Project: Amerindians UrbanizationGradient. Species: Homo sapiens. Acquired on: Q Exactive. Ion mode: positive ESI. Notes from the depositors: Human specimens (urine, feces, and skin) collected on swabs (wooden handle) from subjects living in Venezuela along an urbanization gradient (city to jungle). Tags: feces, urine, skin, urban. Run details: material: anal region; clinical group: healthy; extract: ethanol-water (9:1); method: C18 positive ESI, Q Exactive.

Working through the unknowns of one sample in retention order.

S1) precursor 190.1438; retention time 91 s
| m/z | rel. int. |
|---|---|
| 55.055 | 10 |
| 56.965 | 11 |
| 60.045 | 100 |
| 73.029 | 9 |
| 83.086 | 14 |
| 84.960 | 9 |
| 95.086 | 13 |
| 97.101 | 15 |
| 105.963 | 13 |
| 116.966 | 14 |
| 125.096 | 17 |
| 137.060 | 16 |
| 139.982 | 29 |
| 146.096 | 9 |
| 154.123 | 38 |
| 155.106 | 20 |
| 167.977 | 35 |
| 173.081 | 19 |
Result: C9H20NO3+; most likely C9H19NO3 as [M+H]+. No structure assigned.
Annotated peaks: 155.106 C9H15O2+ | 154.123 C9H16NO+ | 97.101 C7H13+ | 95.086 C7H11+ | 83.086 C6H11+ | 73.029 C3H5O2+ | 60.045 C2H6NO+ | 55.055 C4H7+

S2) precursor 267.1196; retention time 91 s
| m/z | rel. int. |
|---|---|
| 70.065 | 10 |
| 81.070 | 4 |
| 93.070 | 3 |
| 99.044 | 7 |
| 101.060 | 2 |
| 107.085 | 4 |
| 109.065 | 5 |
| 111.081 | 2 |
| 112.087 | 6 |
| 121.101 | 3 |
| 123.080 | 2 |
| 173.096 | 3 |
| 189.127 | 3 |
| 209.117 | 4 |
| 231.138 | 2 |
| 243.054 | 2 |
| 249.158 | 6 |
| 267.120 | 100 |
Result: Fragments with one fitting formula: 107.085 C8H11+, 93.070 C7H9+, 81.070 C6H9+, 70.065 C4H8N+. Often a marker: 70.065 (proline immonium); isomers are possible.

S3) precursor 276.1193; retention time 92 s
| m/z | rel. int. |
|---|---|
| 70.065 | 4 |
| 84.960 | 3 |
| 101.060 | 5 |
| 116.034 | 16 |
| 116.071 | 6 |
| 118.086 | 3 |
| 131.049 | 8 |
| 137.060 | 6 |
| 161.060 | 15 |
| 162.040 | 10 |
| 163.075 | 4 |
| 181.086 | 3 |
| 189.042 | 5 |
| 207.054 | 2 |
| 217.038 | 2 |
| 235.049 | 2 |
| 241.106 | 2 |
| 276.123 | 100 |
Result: Reads as calcium adduct ion (CaC7H23N3O4Na+).

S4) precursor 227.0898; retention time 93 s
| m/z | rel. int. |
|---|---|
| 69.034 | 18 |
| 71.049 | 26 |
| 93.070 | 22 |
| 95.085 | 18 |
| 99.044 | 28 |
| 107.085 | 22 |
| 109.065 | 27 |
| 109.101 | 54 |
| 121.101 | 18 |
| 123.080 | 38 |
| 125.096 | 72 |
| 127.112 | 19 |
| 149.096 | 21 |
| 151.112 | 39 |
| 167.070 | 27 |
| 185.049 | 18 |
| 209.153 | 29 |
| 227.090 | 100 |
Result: Tentative formulas, best first: C11H15O5+ (87% of fragment height). If right, neutral C11H14O5, [M+H]+. Assuming C11H15O5+: main product ions: 167.070 C9H11O3+, 149.096 C10H13O+, 127.112 C8H15O+, 109.101 C8H13+, 109.065 C7H9O+, 107.085 C8H11+, 99.044 C5H7O2+, 95.085 C7H11+, 93.070 C7H9+, 71.049 C4H7O+, 69.034 C4H5O+.

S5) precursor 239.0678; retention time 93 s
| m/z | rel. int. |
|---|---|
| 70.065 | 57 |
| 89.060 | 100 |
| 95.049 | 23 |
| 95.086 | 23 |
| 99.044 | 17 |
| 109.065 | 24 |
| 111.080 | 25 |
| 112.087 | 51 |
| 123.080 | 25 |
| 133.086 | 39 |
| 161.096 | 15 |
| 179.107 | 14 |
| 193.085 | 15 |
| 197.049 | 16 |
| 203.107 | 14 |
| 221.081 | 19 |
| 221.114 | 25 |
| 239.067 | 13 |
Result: Fragments with one fitting formula: 95.086 C7H11+, 89.060 C4H9O2+, 70.065 C4H8N+. Often a marker: 89.060 (polyethylene glycol unit), 70.065 (proline immonium); isomers are possible.

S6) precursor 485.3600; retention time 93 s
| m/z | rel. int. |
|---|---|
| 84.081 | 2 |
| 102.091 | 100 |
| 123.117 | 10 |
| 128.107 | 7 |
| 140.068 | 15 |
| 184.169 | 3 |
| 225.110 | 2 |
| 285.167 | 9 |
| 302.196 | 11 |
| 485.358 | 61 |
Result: Likely CC1(C)CC(OC(=O)CCC(=O)OC2CC(C)(C)N(CCO)C(C)(C)C2)CC(C)(C)N1CCO (C26H48N2O6, [M+H]+).
Ranked candidates for C26H48N2O6 [M+H]+: CC1(C)CC(OC(=O)CCC(=O)OC2CC(C)(C)N(CCO)C(C)(C)C2)CC(C)(C)N1CCO, p=0.71 | CCON1C(C)(C)CC(OC(=O)CCC(=O)OC2CC(C)(C)N(OCC)C(C)(C)C2)CC1(C)C, p=0.04 | something else, p=0.25
Annotated peaks: 485.358 C26H49N2O6+ (precursor) | 302.196 C15H28NO5+ from *OC(=O)CCC(=O)OC1CC(C)(C)N(CCO)C(C)(C)C1 | 128.107 C7H14NO+ | 123.117 C9H15+ | 102.091 C5H12NO+

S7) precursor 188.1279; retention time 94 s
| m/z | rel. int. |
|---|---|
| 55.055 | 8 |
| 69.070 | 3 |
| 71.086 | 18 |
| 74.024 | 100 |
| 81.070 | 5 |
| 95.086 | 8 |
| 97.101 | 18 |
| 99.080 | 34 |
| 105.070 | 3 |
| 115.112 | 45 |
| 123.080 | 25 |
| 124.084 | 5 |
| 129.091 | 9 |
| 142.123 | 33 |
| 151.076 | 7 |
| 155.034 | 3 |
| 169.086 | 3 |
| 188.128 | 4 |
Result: Likely 2-amino-4-oxononanoic acid, CCCCCC(=O)CC(N)C(=O)O (C9H17NO3, [M+H]+).
Ranked candidates for C9H17NO3 [M+H]+: 2-amino-4-oxononanoic acid, CCCCCC(=O)CC(N)C(=O)O, p=0.70 | something else, p=0.30
Annotated peaks: 188.128 C9H18NO3+ (precursor) | 142.123 C8H16NO+ | 129.091 C7H13O2+ | 115.112 C7H15O+ from *CC(=O)CCCCC | 99.080 C6H11O+ from *C(=O)CCCCC | 97.101 C7H13+ | 95.086 C7H11+ | 81.070 C6H9+ | 74.024 C2H4NO2+ | 71.086 C5H11+ from *CCCCC | 55.055 C4H7+

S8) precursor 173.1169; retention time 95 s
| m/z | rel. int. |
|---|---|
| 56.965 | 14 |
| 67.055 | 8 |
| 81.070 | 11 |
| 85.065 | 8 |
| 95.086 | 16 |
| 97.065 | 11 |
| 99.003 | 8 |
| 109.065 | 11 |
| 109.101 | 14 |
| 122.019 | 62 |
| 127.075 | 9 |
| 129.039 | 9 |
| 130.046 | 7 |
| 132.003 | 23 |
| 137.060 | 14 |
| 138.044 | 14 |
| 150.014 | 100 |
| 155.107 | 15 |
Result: C9H17O3+; most likely C9H16O3 as [M+H]+. No structure assigned. Some main peaks are unassigned, so the spectrum may be mixed.

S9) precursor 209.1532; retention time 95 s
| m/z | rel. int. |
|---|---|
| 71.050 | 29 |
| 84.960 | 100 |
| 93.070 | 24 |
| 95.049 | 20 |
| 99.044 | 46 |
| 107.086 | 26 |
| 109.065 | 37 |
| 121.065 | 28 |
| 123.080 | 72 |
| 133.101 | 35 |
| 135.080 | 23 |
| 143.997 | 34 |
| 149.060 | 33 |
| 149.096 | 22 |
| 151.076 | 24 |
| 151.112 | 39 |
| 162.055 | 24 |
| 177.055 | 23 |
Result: C13H21O2+; most likely C13H20O2 as [M+H]+. No structure assigned.
Ranked candidates for C13H20O2 [M+H]+: CC(=O)C=CC12OC1(C)CCCC2(C)C, p=0.10 | CC(=O)C=CC1C(C)=CC(O)CC1(C)C, p=0.06 | something else, p=0.84
Annotated peaks: 151.112 C10H15O+ | 151.076 C9H11O2+ | 149.096 C10H13O+ | 135.080 C9H11O+ | 121.065 C8H9O+ | 109.065 C7H9O+ | 107.086 C8H11+ | 99.044 C5H7O2+ | 95.049 C6H7O+ | 93.070 C7H9+ | 71.050 C4H7O+

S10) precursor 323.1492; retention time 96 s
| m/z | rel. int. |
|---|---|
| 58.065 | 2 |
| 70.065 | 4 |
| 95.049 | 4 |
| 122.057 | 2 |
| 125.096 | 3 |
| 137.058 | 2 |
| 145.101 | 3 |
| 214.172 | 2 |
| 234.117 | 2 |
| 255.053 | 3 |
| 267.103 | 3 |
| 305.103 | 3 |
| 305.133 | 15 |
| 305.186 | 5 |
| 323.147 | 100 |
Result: Fragments with one fitting formula: 145.101 C11H13+, 70.065 C4H8N+, 58.065 C3H8N+. Often a marker: 70.065 (proline immonium); isomers are possible.

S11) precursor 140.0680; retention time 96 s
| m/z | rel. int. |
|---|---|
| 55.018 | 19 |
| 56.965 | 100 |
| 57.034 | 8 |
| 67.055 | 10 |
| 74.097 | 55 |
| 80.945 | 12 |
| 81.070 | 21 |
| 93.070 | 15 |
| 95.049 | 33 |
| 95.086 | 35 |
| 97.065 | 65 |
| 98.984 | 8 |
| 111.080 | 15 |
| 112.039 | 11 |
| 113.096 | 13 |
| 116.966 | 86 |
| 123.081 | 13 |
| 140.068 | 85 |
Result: Ion formula probably C5H11NNaO2+. This spectrum alone may not be enough to confirm it. Some main peaks are unassigned, so the spectrum may be mixed.

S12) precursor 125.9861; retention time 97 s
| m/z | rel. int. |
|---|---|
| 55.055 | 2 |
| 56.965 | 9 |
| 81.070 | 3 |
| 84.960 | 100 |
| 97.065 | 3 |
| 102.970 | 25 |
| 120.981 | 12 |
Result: Reads as calcium adduct ion (CaC3H4NO2+).

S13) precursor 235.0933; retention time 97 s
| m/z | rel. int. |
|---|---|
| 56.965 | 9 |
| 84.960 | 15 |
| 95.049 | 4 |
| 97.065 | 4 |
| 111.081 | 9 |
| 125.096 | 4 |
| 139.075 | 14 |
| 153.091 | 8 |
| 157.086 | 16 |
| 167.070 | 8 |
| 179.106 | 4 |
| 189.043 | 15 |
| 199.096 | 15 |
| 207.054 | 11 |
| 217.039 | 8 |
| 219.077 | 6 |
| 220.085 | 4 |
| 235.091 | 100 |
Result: No annotation.

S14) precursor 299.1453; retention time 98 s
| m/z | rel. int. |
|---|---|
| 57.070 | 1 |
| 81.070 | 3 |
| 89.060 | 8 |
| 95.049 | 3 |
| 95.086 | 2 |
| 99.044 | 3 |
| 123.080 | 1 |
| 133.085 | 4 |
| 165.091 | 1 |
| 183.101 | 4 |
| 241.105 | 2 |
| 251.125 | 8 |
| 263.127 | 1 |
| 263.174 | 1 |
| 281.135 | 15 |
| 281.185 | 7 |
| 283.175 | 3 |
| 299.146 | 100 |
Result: C13H24NaO6+; most likely C13H24O6 as [M+Na]+. No structure assigned.
Annotated peaks: 299.146 C13H24NaO6+ (precursor) | 281.135 C13H22NaO5+ | 251.125 C12H20NaO4+ | 241.105 C10H18NaO5+ | 183.101 C10H15O3+ | 165.091 C10H13O2+ | 99.044 C5H7O2+ | 95.086 C7H11+ | 95.049 C6H7O+ | 89.060 C4H9O2+ | 81.070 C6H9+ | 57.070 C4H9+

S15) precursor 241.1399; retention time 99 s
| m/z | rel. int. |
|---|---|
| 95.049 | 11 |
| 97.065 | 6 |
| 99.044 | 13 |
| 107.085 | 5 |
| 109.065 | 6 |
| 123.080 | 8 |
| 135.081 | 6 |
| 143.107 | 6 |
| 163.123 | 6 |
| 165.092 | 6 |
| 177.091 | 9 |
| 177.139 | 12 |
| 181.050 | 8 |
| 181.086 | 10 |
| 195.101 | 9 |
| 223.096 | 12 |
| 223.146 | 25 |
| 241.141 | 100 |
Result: No annotation.

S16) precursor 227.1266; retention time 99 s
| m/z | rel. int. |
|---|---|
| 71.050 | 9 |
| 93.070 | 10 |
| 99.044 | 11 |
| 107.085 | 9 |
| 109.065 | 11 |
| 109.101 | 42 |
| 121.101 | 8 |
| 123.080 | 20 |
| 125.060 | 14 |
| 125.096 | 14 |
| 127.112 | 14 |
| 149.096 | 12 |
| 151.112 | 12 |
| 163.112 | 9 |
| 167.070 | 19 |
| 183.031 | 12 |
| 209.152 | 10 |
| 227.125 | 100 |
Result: Losses from the precursor: CH2O2 + H2O to 163.112. Tentative formulas, best first: C12H19O4+ (87% of fragment height). Assuming C12H19O4+: fragment formulas: 167.070 C9H11O3+, 163.112 C11H15O+, 151.112 C10H15O+, 149.096 C10H13O+, 127.112 C8H15O+, 125.060 C7H9O2+, 109.101 C8H13+, 109.065 C7H9O+, 107.085 C8H11+, 99.044 C5H7O2+, 93.070 C7H9+, 71.050 C4H7O+. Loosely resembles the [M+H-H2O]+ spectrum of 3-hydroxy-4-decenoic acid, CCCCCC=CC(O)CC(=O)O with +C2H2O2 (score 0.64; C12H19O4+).

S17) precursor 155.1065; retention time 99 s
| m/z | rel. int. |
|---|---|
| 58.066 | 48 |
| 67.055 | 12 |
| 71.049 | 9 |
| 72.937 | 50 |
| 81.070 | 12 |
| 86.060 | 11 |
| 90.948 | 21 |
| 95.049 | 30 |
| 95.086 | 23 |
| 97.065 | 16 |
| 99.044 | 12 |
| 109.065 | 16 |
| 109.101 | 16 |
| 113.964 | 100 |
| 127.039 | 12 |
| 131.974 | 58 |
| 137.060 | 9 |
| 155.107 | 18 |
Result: C9H15O2+; most likely C9H14O2 as [M+H]+. No structure assigned. Some main peaks are unassigned, so the spectrum may be mixed.

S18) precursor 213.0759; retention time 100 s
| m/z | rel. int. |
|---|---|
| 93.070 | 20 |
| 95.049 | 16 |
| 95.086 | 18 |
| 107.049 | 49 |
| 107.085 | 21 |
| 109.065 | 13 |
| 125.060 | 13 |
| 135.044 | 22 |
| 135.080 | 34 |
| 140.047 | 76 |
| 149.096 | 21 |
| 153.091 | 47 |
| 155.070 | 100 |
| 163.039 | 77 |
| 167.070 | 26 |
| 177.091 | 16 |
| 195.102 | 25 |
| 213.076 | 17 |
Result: [M+H]+ of C10H12O5; best candidate, uncertain: Danielone, COc1cc(C(=O)CO)cc(OC)c1O.
Ranked candidates for C10H12O5 [M+H]+: Danielone, COc1cc(C(=O)CO)cc(OC)c1O, p=0.65 | something else, p=0.35
Annotated peaks: 213.076 C10H13O5+ (precursor) | 167.070 C9H11O3+ | 163.039 C9H7O3+ | 155.070 C8H11O3+ | 140.047 C7H8O3+• | 135.080 C9H11O+ | 135.044 C8H7O2+ | 125.060 C7H9O2+ | 109.065 C7H9O+ | 107.085 C8H11+ | 107.049 C7H7O+ | 95.086 C7H11+ | 95.049 C6H7O+ | 93.070 C7H9+

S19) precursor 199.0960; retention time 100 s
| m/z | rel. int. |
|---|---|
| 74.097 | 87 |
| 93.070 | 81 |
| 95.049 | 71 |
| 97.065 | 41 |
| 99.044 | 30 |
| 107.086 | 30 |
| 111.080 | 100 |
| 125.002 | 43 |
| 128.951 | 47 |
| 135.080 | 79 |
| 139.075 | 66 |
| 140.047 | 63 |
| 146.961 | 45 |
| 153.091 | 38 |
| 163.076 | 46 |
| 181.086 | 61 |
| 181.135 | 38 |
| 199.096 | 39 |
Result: C10H15O4+; most likely C10H14O4 as [M+H]+. No structure assigned.
Ranked candidates for C10H14O4 [M+H]+: 1-(2-methyl-5-oxooxolan-2-yl)pentane-1,4-dione, CC(=O)CCC(=O)C1(C)CCC(=O)O1, p=0.10 | something else, p=0.90
Annotated peaks: 199.096 C10H15O4+ (precursor) | 181.086 C10H13O3+ | 163.076 C10H11O2+ | 153.091 C9H13O2+ | 140.047 C7H8O3+• | 139.075 C8H11O2+ | 135.080 C9H11O+ | 111.080 C7H11O+ | 107.086 C8H11+ | 99.044 C5H7O2+ | 97.065 C6H9O+ | 95.049 C6H7O+ | 93.070 C7H9+

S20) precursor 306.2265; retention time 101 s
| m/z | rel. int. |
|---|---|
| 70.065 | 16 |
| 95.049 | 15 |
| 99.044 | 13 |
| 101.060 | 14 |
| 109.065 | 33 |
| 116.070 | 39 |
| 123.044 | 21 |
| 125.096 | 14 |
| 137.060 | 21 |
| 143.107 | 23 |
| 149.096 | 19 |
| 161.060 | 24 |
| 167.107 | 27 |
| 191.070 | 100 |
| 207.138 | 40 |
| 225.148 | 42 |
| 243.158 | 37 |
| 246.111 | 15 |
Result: Ion formula probably C15H32NO5+. This scan alone may not settle the call.
Annotated peaks: 243.158 C13H23O4+ | 225.148 C13H21O3+ | 207.138 C13H19O2+ | 167.107 C10H15O2+ | 149.096 C10H13O+ | 143.107 C8H15O2+ | 137.060 C8H9O2+ | 123.044 C7H7O2+ | 109.065 C7H9O+ | 101.060 C5H9O2+ | 99.044 C5H7O2+ | 95.049 C6H7O+

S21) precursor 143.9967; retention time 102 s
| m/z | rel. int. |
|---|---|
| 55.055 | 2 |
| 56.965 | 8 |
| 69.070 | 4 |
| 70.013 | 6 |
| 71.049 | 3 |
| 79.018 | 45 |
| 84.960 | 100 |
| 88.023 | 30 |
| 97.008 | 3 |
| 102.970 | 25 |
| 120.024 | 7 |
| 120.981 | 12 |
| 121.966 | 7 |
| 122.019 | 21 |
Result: Reads as inorganic or metal-containing ion. This scan alone may not settle the call.

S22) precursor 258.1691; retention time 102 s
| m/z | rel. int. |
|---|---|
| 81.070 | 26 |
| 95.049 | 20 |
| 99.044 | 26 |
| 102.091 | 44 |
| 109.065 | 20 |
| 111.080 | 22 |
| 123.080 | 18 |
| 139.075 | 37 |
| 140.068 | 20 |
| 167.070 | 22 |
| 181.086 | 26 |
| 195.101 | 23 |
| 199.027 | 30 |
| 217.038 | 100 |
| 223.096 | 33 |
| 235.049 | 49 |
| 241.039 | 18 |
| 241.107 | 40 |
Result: The ion is C13H24NO4+.
Annotated peaks: 195.101 C11H15O3+ | 181.086 C10H13O3+ | 139.075 C8H11O2+ | 111.080 C7H11O+ | 109.065 C7H9O+ | 99.044 C5H7O2+ | 95.049 C6H7O+ | 81.070 C6H9+

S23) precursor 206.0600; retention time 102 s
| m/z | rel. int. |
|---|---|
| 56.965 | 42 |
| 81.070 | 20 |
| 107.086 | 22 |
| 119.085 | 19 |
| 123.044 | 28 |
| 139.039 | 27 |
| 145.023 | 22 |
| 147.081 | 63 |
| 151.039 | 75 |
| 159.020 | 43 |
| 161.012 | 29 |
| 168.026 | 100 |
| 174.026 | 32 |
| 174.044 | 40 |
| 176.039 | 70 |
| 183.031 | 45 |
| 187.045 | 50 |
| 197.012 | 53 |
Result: Ion formula probably C9H13NNaOS+. Another ion of the same compound would help confirm this. Some main peaks are unassigned, so the spectrum may be mixed.

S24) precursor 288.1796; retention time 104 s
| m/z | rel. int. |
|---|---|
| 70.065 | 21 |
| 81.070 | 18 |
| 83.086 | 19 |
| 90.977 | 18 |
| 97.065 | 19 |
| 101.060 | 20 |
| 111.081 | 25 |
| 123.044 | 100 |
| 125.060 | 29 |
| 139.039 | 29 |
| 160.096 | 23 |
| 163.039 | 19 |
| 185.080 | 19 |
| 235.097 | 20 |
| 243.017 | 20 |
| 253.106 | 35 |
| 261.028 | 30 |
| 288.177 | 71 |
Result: Fragments with one fitting formula: 83.086 C6H11+, 81.070 C6H9+, 70.065 C4H8N+. Often a marker: 70.065 (proline immonium); isomers are possible.

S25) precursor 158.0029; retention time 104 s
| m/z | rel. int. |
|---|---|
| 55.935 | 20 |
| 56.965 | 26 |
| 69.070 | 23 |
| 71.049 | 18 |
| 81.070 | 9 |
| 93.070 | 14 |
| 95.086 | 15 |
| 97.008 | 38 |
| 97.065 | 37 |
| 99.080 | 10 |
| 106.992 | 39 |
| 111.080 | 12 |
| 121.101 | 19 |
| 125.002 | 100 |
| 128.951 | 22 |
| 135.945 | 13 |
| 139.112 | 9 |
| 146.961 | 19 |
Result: No annotation.
